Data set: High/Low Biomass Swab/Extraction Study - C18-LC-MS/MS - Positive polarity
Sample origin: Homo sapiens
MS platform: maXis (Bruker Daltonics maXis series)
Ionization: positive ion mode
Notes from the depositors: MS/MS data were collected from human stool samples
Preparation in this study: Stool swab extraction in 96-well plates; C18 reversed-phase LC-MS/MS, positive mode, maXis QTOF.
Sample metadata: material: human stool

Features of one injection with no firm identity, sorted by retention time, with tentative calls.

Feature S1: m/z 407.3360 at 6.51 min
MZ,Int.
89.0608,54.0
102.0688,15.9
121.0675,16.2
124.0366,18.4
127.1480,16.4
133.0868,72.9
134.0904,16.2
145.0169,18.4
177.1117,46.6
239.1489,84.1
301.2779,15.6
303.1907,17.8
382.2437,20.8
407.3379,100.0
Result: Tentatively Laureth-5, CCCCCCCCCCCCOCCOCCOCCOCCOCCO or a related isomer (C22H46O6, [M+H]+).

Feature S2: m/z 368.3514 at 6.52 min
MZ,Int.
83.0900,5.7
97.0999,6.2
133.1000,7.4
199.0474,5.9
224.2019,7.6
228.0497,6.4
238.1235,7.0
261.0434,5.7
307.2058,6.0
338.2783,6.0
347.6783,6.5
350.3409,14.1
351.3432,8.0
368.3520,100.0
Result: Tentative composition C23H46NO2+. This scan alone may not settle the call.

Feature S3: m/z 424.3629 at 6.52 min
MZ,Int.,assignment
85.1020,7.7,C6H13+
89.0590,15.2,
112.0896,8.6,
133.0863,35.1,
177.1107,19.8,
239.1493,23.9,C10H23O6+
240.1537,11.3,
364.3178,11.8,
377.3655,8.2,
407.3359,100.0,C22H47O6+
408.3376,20.4,
409.3529,13.5,
413.7905,10.5,
424.3608,9.5,C22H50NO6+ (precursor)
Result: [M+NH4]+ of C22H46O6; probably Laureth-5, CCCCCCCCCCCCOCCOCCOCCOCCOCCO or a near isomer.
Structure candidates for C22H46O6 [M+NH4]+, most likely first: Laureth-5, CCCCCCCCCCCCOCCOCCOCCOCCOCCO (0.83); something else (0.17)

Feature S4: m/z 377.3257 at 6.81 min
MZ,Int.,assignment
78.0350,12.9,
89.0572,19.9,
91.0657,14.7,
114.1365,11.0,
117.0887,10.4,
127.1493,11.5,C9H19+
133.0865,30.5,
144.0847,12.3,
151.0924,11.5,
177.1113,40.6,
195.1238,98.9,C8H19O5+
196.1273,12.9,
242.1473,11.2,
377.3258,100.0,C21H45O5+ (precursor)
Result: Likely formula C21H44O5 ([M+H]+, ion C21H45O5+).
Structure candidates for C21H44O5 [M+H]+, most likely first: 2-[2-[2-(2-tridecoxyethoxy)ethoxy]ethoxy]ethanol, CCCCCCCCCCCCCOCCOCCOCCOCCO (0.37); 1-[2-[2-[2-(2-pentoxyethoxy)ethoxy]ethoxy]ethoxy]octane, CCCCCCCCOCCOCCOCCOCCOCCCCC (0.07); 2-[2-[2-(2-tridecan-6-yloxyethoxy)ethoxy]ethoxy]ethanol, CCCCCCCC(CCCCC)OCCOCCOCCOCCO (0.06); 1-[2-[2-[2-(2-hexoxyethoxy)ethoxy]ethoxy]ethoxy]heptane, CCCCCCCOCCOCCOCCOCCOCCCCCC (0.06); 2-[2-[2-(2-tridecan-5-yloxyethoxy)ethoxy]ethoxy]ethanol, CCCCCCCCC(CCCC)OCCOCCOCCOCCO (0.05); something else (0.39)

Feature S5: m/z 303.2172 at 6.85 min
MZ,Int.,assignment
78.9969,6.9,
89.0232,53.6,C3H5O3+
90.0234,7.8,
145.0869,100.0,C7H13O3+
146.0875,13.3,
173.0747,7.5,
184.9910,7.4,
201.1497,20.4,C11H21O3+
202.1535,7.2,
205.0244,7.0,
247.1545,6.8,C12H23O5+
272.1682,8.0,
293.6774,8.6,
303.2135,9.5,C16H31O5+ (precursor)
Result: Likely formula C16H30O5 ([M+H]+, ion C16H31O5+). Class: Fatty Acyls. This scan alone may not settle the call.
Structure candidates for C16H30O5 [M+H]+, most likely first: dibutyl 2-butoxybutanedioate, CCCCOC(=O)CC(OCCCC)C(=O)OCCCC (0.45); bis(2-methylpropyl) 2-(2-methylpropoxy)butanedioate, CC(C)COC(=O)CC(OCC(C)C)C(=O)OCC(C)C (0.13); something else (0.42)

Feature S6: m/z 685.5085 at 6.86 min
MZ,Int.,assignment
89.0594,22.9,C4H9O2+
97.1039,17.8,
113.1312,17.8,C8H17+
117.0914,39.0,C6H13O2+
133.0862,50.6,C6H13O3+
176.1036,16.6,
177.1130,26.8,C8H17O4+
221.1326,24.7,C17H17+
265.1606,17.1,C19H21O+
315.2901,25.4,C19H39O3+
445.2316,97.5,C18H37O12+
446.2340,52.9,
503.3022,25.4,C22H47O12+
685.5099,100.0,C35H73O12+ (precursor)
Result: Tentative composition C35H73O12+. This ion alone may not settle the call.

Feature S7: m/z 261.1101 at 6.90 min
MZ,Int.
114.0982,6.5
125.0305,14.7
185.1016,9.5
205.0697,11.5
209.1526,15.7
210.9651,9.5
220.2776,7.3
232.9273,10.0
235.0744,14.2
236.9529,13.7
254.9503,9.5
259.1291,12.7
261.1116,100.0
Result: Tentative composition C13H18NaO4+. This ion alone may not settle the call.

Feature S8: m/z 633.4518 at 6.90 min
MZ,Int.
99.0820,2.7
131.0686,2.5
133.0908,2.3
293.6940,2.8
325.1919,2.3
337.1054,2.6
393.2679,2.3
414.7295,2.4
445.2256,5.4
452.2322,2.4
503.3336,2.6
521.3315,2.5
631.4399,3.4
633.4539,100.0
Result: Tentative composition C32H66NaO10+. This ion alone may not settle the call.

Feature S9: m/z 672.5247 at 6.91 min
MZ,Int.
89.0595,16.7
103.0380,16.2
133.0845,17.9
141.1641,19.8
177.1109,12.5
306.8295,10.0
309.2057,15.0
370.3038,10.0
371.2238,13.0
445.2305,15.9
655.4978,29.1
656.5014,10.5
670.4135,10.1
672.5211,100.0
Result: Tentative composition C34H74NO11+. This spectrum alone may not be enough to confirm it.

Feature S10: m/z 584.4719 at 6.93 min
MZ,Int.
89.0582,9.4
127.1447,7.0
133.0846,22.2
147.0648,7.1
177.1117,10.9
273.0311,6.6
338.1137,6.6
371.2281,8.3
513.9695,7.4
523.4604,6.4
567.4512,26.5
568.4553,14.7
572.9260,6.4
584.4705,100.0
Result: Tentative composition C30H66NO9+. This scan alone may not settle the call.

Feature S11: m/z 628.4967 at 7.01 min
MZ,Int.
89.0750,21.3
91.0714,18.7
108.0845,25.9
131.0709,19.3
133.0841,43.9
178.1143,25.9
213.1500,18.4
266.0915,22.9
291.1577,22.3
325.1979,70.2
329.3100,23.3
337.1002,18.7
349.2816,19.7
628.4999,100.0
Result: Tentative composition C32H70NO10+. This scan alone may not settle the call.

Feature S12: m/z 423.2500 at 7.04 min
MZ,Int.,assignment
89.0607,10.9,C4H9O2+
133.0855,21.6,C6H13O3+
153.0047,13.1,
180.9896,100.0,C4H6O6P+
195.1165,11.4,C15H15+
198.9997,19.1,C4H8O7P+
237.0524,41.4,C8H14O6P+
239.1512,16.0,
294.1167,11.2,
311.1281,24.5,C12H24O7P+
349.1844,12.8,
367.1906,17.4,C16H32O7P+
368.1950,15.0,
405.3274,11.8,
Result: Tentative composition C20H40O7P+. This scan alone may not settle the call.
Structure candidates for C20H39O7P [M+H]+, most likely first: dibutyl 2-dibutoxyphosphorylbutanedioate, CCCCOC(=O)CC(C(=O)OCCCC)P(=O)(OCCCC)OCCCC (0.24); (1,4-dioctoxy-1,4-dioxobutan-2-yl)phosphonic acid, CCCCCCCCOC(=O)CC(C(=O)OCCCCCCCC)P(=O)(O)O (0.05); something else (0.71)

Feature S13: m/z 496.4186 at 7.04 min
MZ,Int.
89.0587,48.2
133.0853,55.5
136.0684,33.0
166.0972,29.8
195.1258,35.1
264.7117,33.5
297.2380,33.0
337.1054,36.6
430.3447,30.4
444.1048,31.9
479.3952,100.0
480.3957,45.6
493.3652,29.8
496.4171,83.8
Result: Tentative composition C26H58NO7+. This scan alone may not settle the call.

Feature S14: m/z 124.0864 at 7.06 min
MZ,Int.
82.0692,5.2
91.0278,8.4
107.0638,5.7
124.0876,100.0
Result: Composition C6H10N3+; not identified further. This scan alone may not settle the call.

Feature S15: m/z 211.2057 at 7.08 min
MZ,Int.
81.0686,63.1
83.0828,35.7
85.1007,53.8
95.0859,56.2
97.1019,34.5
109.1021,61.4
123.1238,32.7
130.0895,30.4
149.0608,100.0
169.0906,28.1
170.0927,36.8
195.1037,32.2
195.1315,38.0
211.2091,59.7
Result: By mass alone: 109.1021 C8H13+, 97.1019 C7H13+, 95.0859 C7H11+, 85.1007 C6H13+.

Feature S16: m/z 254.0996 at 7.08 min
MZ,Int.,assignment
81.0690,10.3,
86.0685,11.3,
87.0443,20.9,C4H7O2+
88.0479,9.2,
105.0328,9.2,C7H5O+
107.0885,9.4,
111.9991,12.2,C2H3NNaO3+
139.1118,10.8,C9H15O+
159.1255,12.8,
163.0722,21.3,C8H12NaO2+
172.0978,75.7,C8H14NO3+
174.1014,9.6,
187.1161,9.0,
254.0992,100.0,C10H17NNaO5+ (precursor)
Result: Tentative composition C10H17NNaO5+. This scan alone may not settle the call.
Structure candidates for C10H17NO5 [M+Na]+, most likely first: 2-[acetyl(2-acetyloxyethyl)amino]ethyl acetate, CC(=O)OCCN(CCOC(C)=O)C(C)=O (0.26); something else (0.74)

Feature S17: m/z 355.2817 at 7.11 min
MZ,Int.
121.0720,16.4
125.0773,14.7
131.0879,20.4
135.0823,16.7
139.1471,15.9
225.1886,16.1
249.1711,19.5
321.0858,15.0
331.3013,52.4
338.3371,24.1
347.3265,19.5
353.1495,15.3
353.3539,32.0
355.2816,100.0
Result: Tentative composition C19H40NaO4+. This ion alone may not settle the call. Some main peaks are unassigned, so the spectrum may be mixed.

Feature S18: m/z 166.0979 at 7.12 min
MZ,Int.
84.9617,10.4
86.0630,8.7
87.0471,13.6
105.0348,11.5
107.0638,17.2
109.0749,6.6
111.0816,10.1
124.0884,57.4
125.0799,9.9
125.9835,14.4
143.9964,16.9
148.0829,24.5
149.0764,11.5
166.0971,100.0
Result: Tentative composition C8H12N3O+. This scan alone may not settle the call.

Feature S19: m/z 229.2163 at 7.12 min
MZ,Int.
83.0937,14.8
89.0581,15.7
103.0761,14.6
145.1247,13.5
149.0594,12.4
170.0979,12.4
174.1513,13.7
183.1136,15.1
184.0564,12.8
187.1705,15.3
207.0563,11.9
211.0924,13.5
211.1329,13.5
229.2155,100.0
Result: Tentative composition C14H29O2+. Some main peaks are unassigned, so the spectrum may be mixed.

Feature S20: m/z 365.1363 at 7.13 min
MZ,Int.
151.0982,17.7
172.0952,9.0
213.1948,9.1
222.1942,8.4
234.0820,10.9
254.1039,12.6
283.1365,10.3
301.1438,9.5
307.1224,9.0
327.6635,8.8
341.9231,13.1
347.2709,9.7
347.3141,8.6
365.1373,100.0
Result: Tentative composition C20H22NaO5+. This ion alone may not settle the call.

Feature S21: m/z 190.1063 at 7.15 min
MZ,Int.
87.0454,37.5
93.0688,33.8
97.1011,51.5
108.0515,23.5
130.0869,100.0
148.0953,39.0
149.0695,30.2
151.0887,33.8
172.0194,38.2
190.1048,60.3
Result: Neutral losses: C2H2O to 148.0953.

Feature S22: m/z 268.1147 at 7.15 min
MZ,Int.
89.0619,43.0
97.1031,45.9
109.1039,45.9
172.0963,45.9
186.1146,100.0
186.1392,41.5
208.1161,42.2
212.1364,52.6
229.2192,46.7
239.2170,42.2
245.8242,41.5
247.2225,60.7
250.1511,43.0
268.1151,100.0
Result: No annotation.

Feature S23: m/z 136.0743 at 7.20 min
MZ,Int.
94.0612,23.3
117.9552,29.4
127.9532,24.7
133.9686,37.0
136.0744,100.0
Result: Tentative composition C6H11NNaO+. This ion alone may not settle the call.

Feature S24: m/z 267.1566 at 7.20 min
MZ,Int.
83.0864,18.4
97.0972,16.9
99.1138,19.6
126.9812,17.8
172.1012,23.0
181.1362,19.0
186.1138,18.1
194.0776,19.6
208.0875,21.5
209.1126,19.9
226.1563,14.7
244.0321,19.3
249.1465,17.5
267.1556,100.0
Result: Tentative composition C13H24NaO4+. This spectrum alone may not be enough to confirm it.

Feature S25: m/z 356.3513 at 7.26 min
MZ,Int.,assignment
97.0619,7.2,
116.0818,6.9,
268.2643,7.3,C17H34NO+
310.3115,9.5,C20H40NO+
313.3035,8.2,
314.2641,7.8,
315.2906,7.1,
331.3040,27.1,
332.3013,12.6,
338.3429,100.0,C22H44NO+
339.3431,20.8,
340.3484,12.3,
354.3134,8.9,
354.3723,7.0,
Result: Tentative composition C22H46NO2+.

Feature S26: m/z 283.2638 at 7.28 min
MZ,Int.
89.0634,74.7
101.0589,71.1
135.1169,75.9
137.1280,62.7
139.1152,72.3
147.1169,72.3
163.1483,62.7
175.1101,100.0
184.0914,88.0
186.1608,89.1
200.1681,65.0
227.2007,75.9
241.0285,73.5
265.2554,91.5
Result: Tentative composition C18H35O2+.

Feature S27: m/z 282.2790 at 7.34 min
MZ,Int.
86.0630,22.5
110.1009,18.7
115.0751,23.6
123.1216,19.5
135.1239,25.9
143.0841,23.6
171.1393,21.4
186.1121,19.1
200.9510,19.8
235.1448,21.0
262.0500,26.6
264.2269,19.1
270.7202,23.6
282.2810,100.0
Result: Tentative composition C18H36NO+. This scan alone may not settle the call. Some main peaks are unassigned, so the spectrum may be mixed.

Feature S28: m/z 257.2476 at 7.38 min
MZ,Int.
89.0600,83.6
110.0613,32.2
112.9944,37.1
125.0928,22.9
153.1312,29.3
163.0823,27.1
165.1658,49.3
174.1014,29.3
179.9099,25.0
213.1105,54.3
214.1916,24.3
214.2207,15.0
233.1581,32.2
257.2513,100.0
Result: By mass alone: 89.0600 C4H9O2+.

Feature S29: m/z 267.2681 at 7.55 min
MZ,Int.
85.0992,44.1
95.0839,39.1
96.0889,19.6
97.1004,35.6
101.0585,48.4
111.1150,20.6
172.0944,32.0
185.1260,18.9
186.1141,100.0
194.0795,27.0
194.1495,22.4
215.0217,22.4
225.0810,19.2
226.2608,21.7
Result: Tentative composition C18H35O+. Some main peaks are unassigned, so the spectrum may be mixed.
